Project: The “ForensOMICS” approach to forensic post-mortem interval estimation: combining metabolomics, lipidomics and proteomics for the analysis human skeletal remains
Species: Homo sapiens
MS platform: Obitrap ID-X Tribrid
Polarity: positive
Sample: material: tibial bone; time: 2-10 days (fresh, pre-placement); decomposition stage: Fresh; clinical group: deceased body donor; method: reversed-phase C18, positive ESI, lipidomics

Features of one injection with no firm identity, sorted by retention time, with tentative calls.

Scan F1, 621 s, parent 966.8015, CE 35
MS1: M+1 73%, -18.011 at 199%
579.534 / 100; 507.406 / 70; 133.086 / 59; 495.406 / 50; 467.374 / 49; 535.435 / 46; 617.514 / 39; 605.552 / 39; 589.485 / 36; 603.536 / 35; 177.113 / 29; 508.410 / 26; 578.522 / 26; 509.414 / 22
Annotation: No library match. No confident formula.

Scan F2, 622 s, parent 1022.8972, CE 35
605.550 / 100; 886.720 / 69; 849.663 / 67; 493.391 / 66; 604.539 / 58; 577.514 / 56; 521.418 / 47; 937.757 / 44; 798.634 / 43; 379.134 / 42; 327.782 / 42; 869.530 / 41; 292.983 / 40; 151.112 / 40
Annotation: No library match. No confident formula. Small ions: 151.112 C10H15O+.

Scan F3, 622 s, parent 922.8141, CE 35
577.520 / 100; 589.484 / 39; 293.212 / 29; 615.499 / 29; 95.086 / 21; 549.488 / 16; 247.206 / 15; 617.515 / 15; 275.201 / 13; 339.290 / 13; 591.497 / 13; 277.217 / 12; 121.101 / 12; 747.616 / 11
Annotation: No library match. No confident formula. Small ions: 121.101 C9H13+, 95.086 C7H11+. The spectrum may be mixed.

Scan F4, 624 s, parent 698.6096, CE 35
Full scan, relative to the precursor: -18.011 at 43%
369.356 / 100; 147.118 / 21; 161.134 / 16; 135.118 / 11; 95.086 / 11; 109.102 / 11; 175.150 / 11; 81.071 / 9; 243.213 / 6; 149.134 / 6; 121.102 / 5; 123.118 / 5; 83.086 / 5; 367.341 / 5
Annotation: Best ion formula, uncertain: C45H80NO4+. This spectrum alone may not be enough to confirm it. Much of the strong signal is not assigned to this ion.

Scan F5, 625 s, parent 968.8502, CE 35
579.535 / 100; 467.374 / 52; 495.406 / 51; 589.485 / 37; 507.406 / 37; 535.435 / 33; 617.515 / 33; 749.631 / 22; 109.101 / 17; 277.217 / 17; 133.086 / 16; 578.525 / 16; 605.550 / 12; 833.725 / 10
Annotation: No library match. No confident formula. Small ions: 109.101 C8H13+.

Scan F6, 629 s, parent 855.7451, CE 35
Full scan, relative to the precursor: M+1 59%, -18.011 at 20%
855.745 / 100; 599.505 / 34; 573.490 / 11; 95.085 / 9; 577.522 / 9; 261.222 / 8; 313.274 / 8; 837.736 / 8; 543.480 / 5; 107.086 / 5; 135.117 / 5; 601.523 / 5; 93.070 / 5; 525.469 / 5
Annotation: Ion C55H99O6+, likely [M+H]+ of C55H98O6; structure open. Likely class: Glycerolipids.
Peaks: 855.745 precursor; 837.736 C55H97O5+ loss of H2O; 599.505 C39H67O4+; 573.490 C37H65O4+; 543.480 C36H63O3+; 525.469 C36H61O2+; 313.274 C19H37O3+; 261.222 C18H29O+; 135.117 C10H15+; 107.086 C8H11+; 95.085 C7H11+; 93.070 C7H9+

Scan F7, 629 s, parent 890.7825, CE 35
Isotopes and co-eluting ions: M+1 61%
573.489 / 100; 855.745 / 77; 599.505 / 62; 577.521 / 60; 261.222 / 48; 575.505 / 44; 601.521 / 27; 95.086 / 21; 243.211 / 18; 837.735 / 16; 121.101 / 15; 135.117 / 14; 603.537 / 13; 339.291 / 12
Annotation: Ion C55H104NO7+, likely [M+NH4]+ of C55H100O7; structure open. Likely class: Glycerolipids.
Peaks: 855.745 C55H99O6+ loss of H2O + NH3; 837.735 C55H97O5+ loss of 2 H2O + NH3; 603.537 C39H71O4+; 601.521 C39H69O4+; 577.521 C37H69O4+; 575.505 C37H67O4+; 573.489 C37H65O4+; 339.291 C21H39O3+; 261.222 C18H29O+; 243.211 C18H27+; 135.117 C10H15+; 121.101 C9H13+; 95.086 C7H11+

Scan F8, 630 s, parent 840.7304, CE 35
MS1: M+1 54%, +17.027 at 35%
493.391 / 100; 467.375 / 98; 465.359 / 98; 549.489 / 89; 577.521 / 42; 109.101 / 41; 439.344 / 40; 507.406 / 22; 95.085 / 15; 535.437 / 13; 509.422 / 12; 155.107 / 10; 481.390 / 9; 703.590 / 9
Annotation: Best ion formula, uncertain: C50H98NO8+.
Peaks: 577.521 C37H69O4+; 549.489 C35H65O4+; 509.422 C31H57O5+; 481.390 C29H53O5+; 467.375 C28H51O5+; 439.344 C26H47O5+; 155.107 C9H15O2+; 109.101 C8H13+; 95.085 C7H11+

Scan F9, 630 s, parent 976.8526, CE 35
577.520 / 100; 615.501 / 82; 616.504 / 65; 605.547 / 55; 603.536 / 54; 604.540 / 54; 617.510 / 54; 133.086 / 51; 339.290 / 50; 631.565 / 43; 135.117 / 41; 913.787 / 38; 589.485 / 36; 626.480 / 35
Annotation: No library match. No confident formula. Small ions: 135.117 C10H15+.

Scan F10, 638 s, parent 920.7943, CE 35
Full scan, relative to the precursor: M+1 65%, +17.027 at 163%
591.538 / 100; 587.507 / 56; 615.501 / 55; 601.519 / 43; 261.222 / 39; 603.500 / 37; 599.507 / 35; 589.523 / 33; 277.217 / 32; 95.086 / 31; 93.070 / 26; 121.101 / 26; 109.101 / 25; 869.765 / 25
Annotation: Best ion formula, uncertain: C56H106NO8+.
Peaks: 603.500 C38H67O5+; 601.519 C39H69O4+; 591.538 C38H71O4+; 277.217 C18H29O2+; 261.222 C18H29O+; 121.101 C9H13+; 109.101 C8H13+; 95.086 C7H11+; 93.070 C7H9+

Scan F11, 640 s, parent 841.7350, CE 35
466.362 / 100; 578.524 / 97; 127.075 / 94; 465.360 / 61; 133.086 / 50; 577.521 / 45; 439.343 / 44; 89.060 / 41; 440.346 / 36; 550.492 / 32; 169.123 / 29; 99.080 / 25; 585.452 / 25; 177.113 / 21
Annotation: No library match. No confident formula. Small ions: 169.123 C10H17O2+, 127.075 C7H11O2+, 99.080 C6H11O+, 89.060 C4H9O2+. Often a marker: 89.060 (polyethylene glycol unit); isomers are possible. The spectrum may be mixed.

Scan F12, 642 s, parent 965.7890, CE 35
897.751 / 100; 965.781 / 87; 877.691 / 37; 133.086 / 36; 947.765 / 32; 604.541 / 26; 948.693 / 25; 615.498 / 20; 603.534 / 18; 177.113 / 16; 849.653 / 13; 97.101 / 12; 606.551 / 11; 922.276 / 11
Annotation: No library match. No confident formula. Small ions: 97.101 C7H13+.

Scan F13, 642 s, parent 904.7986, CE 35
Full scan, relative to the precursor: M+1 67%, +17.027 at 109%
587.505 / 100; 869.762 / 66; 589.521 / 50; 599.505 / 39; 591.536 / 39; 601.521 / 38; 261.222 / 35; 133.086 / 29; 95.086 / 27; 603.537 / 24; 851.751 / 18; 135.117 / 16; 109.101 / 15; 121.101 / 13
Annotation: Best ion formula, uncertain: C56H106NO7+.
Peaks: 869.762 C56H101O6+ loss of H2O + NH3; 851.751 C56H99O5+ loss of 2 H2O + NH3; 603.537 C39H71O4+; 601.521 C39H69O4+; 591.536 C38H71O4+; 589.521 C38H69O4+; 587.505 C38H67O4+; 261.222 C18H29O+; 135.117 C10H15+; 121.101 C9H13+; 109.101 C8H13+; 95.086 C7H11+

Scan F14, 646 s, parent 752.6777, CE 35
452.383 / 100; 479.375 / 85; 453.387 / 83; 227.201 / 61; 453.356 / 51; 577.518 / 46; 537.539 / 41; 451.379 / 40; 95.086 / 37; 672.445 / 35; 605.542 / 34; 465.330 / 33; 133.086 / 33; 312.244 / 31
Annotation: Ion formula C46H90NO6+; adduct and structure open.

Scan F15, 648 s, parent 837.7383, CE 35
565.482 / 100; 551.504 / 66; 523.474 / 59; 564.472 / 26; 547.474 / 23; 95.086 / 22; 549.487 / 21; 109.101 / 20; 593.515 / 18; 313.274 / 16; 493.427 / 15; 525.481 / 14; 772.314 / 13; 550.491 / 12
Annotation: Best ion formula, uncertain: C51H98NO7+. The spectrum may be mixed.
